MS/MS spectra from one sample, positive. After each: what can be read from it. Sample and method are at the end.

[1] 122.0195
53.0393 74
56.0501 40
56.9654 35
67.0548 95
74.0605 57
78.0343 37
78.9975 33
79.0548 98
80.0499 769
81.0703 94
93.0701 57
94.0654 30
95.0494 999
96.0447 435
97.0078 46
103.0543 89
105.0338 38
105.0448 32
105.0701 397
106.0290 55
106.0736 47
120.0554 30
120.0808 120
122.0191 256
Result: No formula scored well. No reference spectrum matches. It comes off at 56 s.

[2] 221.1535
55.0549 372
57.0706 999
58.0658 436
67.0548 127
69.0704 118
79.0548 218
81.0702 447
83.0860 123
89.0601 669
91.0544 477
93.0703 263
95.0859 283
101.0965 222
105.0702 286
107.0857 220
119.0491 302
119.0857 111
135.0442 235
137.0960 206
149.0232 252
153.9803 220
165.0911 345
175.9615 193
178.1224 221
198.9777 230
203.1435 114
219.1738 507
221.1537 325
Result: Precursor loses H2O to 203.1435, C4H8 to 165.0911. Low-mass fragments fit 119.0857 C9H11+, 107.0857 C8H11+, 105.0702 C8H9+, 101.0965 C6H13O+, 95.0859 C7H11+, 93.0703 C7H9+, 91.0544 C7H7+, 89.0601 C4H9O2+, 83.0860 C6H11+, 81.0702 C6H9+, 79.0548 C6H7+, 69.0704 C5H9+, 67.0548 C5H7+, 58.0658 C3H8N+, 57.0706 C4H9+, 55.0549 C4H7+. No formula scored well. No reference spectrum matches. It comes off at 178 s.

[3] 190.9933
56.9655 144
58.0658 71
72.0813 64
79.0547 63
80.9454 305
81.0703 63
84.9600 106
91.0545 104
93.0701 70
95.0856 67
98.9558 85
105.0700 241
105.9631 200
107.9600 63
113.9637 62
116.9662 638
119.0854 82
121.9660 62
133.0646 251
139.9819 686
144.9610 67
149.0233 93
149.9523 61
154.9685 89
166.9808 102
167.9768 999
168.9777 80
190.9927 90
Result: Reads as inorganic or metal-containing ion. It comes off at 144 s.

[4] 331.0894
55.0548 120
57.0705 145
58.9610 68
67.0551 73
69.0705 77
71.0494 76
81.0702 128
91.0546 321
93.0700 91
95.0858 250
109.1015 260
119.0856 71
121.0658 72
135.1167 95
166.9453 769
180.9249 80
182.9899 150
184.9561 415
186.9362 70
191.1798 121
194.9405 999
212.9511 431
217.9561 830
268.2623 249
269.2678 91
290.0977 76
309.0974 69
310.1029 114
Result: Low-mass fragments fit 119.0856 C9H11+, 109.1015 C8H13+, 95.0858 C7H11+, 93.0700 C7H9+, 91.0546 C7H7+, 81.0702 C6H9+, 71.0494 C4H7O+, 69.0705 C5H9+, 67.0551 C5H7+, 57.0705 C4H9+, 55.0548 C4H7+. No formula scored well. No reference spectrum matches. It comes off at 168 s.

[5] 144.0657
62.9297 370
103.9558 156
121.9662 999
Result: Ion formula probably C6H10NO3+. Another ion of the same compound would help confirm this. Much of the strong signal is not assigned to this ion. It comes off at 196 s.

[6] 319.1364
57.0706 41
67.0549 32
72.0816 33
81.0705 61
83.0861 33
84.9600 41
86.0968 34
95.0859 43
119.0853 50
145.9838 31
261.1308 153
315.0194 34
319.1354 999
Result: Low-mass fragments fit 119.0853 C9H11+, 95.0859 C7H11+, 86.0968 C5H12N+, 83.0861 C6H11+, 81.0705 C6H9+, 72.0816 C4H10N+, 67.0549 C5H7+, 57.0706 C4H9+. No formula scored well. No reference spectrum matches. It comes off at 131 s.

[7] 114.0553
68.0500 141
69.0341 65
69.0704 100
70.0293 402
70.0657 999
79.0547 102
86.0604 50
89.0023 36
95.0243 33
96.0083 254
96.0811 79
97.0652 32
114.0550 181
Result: C5H8NO2+; most likely C5H7NO2 as [M+H]+. No structure assigned. It comes off at 197 s.
Peak assignments: m/z 68.0500 C4H6N+ (loss of CH2O2) | m/z 69.0341 C4H5O+ (loss of CH3NO) | m/z 70.0293 C3H4NO+ (loss of C2H4O) | m/z 70.0657 C4H8N+ (loss of CO2) | m/z 86.0604 C4H8NO+ (loss of CO) | m/z 114.0550 precursor

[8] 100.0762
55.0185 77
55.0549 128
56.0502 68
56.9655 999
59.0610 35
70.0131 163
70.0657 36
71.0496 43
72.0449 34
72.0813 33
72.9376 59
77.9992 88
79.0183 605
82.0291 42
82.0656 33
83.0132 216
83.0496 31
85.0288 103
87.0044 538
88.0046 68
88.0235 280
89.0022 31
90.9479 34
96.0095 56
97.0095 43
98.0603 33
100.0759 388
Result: Ion formula probably C5H10NO+. This scan alone may not settle the call. Much of the strong signal is not assigned to this ion. It comes off at 123 s.

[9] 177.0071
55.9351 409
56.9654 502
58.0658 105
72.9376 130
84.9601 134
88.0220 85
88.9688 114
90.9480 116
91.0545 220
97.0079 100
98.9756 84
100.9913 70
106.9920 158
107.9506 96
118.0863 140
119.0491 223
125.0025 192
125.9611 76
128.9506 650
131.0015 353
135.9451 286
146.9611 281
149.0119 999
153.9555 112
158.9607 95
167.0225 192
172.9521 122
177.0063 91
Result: Probably not a sample metabolite as such: iron adduct ion, FeC2H9N4O2+. It comes off at 27 s.

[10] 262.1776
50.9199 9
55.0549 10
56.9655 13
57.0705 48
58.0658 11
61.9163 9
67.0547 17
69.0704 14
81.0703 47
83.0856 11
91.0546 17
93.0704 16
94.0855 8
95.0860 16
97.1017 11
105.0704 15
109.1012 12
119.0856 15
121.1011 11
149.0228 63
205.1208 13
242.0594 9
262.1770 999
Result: Ion formula C14H25NNaO2+; adduct and structure open. Another ion of the same compound would help confirm this. It comes off at 163 s.
Peak assignments: m/z 55.0549 C4H7+ | m/z 57.0705 C4H9+ | m/z 58.0658 C3H8N+ | m/z 67.0547 C5H7+ | m/z 69.0704 C5H9+ | m/z 81.0703 C6H9+ | m/z 83.0856 C6H11+ | m/z 91.0546 C7H7+ | m/z 93.0704 C7H9+ | m/z 95.0860 C7H11+ | m/z 97.1017 C7H13+ | m/z 105.0704 C8H9+ | m/z 109.1012 C8H13+ | m/z 119.0856 C9H11+ | m/z 121.1011 C9H13+ | m/z 205.1208 C11H18NaO2+ (loss of C3H7N) | m/z 262.1770 precursor

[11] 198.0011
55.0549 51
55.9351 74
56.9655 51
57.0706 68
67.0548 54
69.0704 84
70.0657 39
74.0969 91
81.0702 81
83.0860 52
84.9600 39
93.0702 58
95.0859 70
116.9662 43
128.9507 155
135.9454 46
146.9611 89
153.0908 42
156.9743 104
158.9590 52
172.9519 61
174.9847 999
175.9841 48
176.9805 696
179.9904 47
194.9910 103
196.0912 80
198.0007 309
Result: No formula scored well. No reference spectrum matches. It comes off at 106 s.

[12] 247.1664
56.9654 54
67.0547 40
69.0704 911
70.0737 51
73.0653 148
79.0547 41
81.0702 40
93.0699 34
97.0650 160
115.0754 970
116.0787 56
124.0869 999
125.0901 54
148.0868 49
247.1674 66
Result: Ion formula C12H19N6+; adduct and structure open. This scan alone may not settle the call. It comes off at 147 s.
Peak assignments: m/z 67.0547 C5H7+ | m/z 69.0704 C5H9+ | m/z 79.0547 C6H7+ | m/z 124.0869 C6H10N3+ | m/z 148.0868 C8H10N3+ (loss of C4H9N3) | m/z 247.1674 precursor

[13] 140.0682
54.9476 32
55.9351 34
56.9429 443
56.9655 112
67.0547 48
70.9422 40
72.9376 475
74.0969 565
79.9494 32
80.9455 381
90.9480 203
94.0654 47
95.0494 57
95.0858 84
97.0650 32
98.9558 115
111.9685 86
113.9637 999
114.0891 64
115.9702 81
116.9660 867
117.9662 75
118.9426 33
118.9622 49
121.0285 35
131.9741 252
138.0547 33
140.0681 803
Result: Reads as inorganic or metal-containing ion. This scan alone may not settle the call. It comes off at 53 s.

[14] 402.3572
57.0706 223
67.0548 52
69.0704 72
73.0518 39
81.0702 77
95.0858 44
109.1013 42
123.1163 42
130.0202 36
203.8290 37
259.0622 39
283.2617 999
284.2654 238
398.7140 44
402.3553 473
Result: Low-mass fragments fit 81.0702 C6H9+, 69.0704 C5H9+, 67.0548 C5H7+, 57.0706 C4H9+. No formula scored well. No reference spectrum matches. It comes off at 177 s.

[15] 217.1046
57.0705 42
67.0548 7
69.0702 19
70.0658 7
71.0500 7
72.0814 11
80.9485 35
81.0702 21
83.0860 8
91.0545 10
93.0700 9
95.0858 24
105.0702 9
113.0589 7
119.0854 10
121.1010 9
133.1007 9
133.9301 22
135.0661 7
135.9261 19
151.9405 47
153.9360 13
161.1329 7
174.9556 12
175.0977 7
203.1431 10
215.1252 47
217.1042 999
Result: Low-mass fragments fit 133.1007 C10H13+, 119.0854 C9H11+, 105.0702 C8H9+, 93.0700 C7H9+, 91.0545 C7H7+, 81.0702 C6H9+, 67.0548 C5H7+, 57.0705 C4H9+. No formula scored well. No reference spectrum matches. It comes off at 189 s.

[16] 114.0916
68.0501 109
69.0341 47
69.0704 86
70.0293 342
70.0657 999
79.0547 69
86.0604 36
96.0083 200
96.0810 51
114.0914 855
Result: C6H12NO+; most likely C6H11NO as [M+H]+. No structure assigned. It comes off at 191 s.
Peak assignments: m/z 68.0501 C4H6N+ (loss of C2H6O) | m/z 69.0341 C4H5O+ (loss of C2H7N) | m/z 69.0704 C5H9+ (loss of CH3NO) | m/z 70.0293 C3H4NO+ (loss of C3H8) | m/z 70.0657 C4H8N+ (loss of C2H4O) | m/z 79.0547 C6H7+ (loss of H2O + NH3) | m/z 96.0810 C6H10N+ (loss of H2O) | m/z 114.0914 precursor

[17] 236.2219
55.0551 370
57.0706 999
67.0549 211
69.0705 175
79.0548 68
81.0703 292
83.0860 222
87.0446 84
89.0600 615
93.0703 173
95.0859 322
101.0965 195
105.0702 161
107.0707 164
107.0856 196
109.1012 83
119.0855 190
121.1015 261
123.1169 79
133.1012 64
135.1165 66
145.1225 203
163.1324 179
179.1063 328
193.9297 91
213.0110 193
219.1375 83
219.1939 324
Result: [M+NH4]+ of C12H26O3, probably 1-[2-(2-butoxyethoxy)ethoxy]butane, CCCCOCCOCCOCCCC. Class: Organooxygen compounds. It comes off at 177 s.
Peak assignments: m/z 55.0551 C4H7+ | m/z 57.0706 C4H9+ (*CCCC) | m/z 67.0549 C5H7+ | m/z 69.0705 C5H9+ | m/z 79.0548 C6H7+ | m/z 81.0703 C6H9+ | m/z 83.0860 C6H11+ | m/z 87.0446 C4H7O2+ | m/z 93.0703 C7H9+ | m/z 95.0859 C7H11+ | m/z 101.0965 C6H13O+ (*CCOCCCC) | m/z 107.0707 C4H11O3+ | m/z 107.0856 C8H11+ | m/z 109.1012 C8H13+ | m/z 121.1015 C9H13+ | m/z 123.1169 C9H15+ | m/z 163.1324 C8H19O3+ (*OCCOCCOCCCC)
Structure candidates for C12H26O3 [M+NH4]+, most likely first: 1-[2-(2-butoxyethoxy)ethoxy]butane, CCCCOCCOCCOCCCC (0.70) | something else (0.30)

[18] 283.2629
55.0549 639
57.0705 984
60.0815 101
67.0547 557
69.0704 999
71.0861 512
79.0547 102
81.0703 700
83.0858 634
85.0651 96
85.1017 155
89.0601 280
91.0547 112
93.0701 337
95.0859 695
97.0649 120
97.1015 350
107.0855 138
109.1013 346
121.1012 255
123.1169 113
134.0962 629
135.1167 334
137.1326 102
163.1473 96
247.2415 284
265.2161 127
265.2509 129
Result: C18H35O2+; most likely C18H34O2 as [M+H]+. No structure assigned. Class: Fatty Acyls. It comes off at 186 s.
Peak assignments: m/z 55.0549 C4H7+ | m/z 57.0705 C4H9+ | m/z 67.0547 C5H7+ | m/z 69.0704 C5H9+ | m/z 71.0861 C5H11+ | m/z 79.0547 C6H7+ | m/z 81.0703 C6H9+ | m/z 83.0858 C6H11+ | m/z 85.0651 C5H9O+ | m/z 85.1017 C6H13+ | m/z 91.0547 C7H7+ | m/z 93.0701 C7H9+ | m/z 95.0859 C7H11+ | m/z 97.0649 C6H9O+ | m/z 97.1015 C7H13+ | m/z 107.0855 C8H11+ | m/z 109.1013 C8H13+ | m/z 121.1012 C9H13+ | m/z 123.1169 C9H15+ | m/z 135.1167 C10H15+ | m/z 137.1326 C10H17+ | m/z 247.2415 C18H31+ (loss of 2 H2O)

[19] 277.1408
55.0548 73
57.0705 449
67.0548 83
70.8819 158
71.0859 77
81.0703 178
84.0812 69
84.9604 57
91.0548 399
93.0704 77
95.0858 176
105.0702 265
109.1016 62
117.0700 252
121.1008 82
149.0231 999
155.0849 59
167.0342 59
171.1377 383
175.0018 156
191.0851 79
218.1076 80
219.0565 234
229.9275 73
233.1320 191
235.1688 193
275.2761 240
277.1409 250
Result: Ion formula probably C14H22NaO4+. It comes off at 167 s.

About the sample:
MS platform: Q Exactive Plus
Preparation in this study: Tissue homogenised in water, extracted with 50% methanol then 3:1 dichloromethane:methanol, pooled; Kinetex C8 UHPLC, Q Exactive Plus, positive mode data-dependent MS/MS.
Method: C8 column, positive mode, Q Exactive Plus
Run type: pooled QC
Title: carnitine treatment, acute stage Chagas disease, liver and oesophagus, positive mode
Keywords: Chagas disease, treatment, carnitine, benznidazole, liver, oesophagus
